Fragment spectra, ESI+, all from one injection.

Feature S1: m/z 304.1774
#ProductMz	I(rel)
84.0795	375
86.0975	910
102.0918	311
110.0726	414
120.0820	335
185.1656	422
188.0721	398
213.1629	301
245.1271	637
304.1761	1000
[M+H]+ of C15H21N5O2; probably N=C(N)NCCCC1NC(=O)C(Cc2ccccc2)NC1=O or a near isomer. Likely class: Carboxylic acids and derivatives. This scan alone may not settle the call. (p = 0.71). Elutes at 1.5 min.
Peaks:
86.0975 C5H12N+
102.0918 C5H12NO+
120.0820 C8H10N+
188.0721 C11H10NO2+
245.1271 C12H15N5O+•
304.1761 C15H22N5O2+ (precursor)
Structure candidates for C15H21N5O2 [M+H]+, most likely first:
0.71 N=C(N)NCCCC1NC(=O)C(Cc2ccccc2)NC1=O
0.29 none of these

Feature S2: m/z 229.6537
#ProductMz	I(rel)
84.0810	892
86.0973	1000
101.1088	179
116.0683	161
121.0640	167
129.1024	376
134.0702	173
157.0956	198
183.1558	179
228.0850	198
No confident match or formula. Elutes at 1.5 min.

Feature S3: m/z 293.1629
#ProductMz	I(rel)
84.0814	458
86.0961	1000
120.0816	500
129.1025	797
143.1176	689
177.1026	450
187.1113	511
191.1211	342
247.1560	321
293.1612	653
Mass differences fit CH2O2 to 247.1560. By mass alone: 120.0816 C8H10N+, 86.0961 C5H12N+, 84.0814 C5H10N+. Often a marker: 120.0816 (phenylalanine immonium), 86.0961 (leucine or isoleucine immonium), 84.0814 (lysine or pipecolate immonium); isomers are possible. Elutes at 1.5 min.

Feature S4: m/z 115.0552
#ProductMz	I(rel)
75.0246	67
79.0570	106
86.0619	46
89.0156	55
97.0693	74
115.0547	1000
Ion formula probably C9H7+. This scan alone may not settle the call. Elutes at 1.5 min.

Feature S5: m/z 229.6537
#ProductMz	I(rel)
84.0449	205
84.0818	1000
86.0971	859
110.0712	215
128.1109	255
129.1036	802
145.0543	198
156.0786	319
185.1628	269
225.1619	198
No annotation. Elutes at 1.5 min.

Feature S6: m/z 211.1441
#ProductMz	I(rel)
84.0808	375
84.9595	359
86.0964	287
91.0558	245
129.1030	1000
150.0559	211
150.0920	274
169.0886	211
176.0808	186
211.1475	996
By mass alone: 150.0920 C9H12NO+, 129.1030 C6H13N2O+, 86.0964 C5H12N+, 84.0808 C5H10N+. Often a marker: 86.0964 (leucine or isoleucine immonium), 84.0808 (lysine or pipecolate immonium); isomers are possible. Elutes at 1.5 min.

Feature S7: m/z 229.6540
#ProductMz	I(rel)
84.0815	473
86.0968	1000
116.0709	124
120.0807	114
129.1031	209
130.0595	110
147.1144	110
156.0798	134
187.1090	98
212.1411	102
Unassigned. Elutes at 1.5 min.

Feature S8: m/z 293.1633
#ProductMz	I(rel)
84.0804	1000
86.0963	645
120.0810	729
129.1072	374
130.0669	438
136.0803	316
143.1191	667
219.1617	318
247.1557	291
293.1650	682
Tentative formulas, best first: C17H22N2NaO+, score 0.08. Mass differences fit C2H2O3 to 219.1617. By mass alone: 143.1191 C7H15N2O+, 120.0810 C8H10N+, 86.0963 C5H12N+, 84.0804 C5H10N+. Often a marker: 120.0810 (phenylalanine immonium), 86.0963 (leucine or isoleucine immonium), 84.0804 (lysine or pipecolate immonium); isomers are possible. Elutes at 1.5 min.

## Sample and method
Organism or sample type: Eggerthella lenta
MS platform: maXis
Preparation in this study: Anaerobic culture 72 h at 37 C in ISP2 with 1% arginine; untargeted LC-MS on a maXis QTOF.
Strain: 1356FAA
Method: maXis
Medium: ISP2 with 1% arginine
Setting: anaerobic, 37 C
Time: 72 h
Project: UCSF E lenta cultures of 30 isolates
Tags: culture
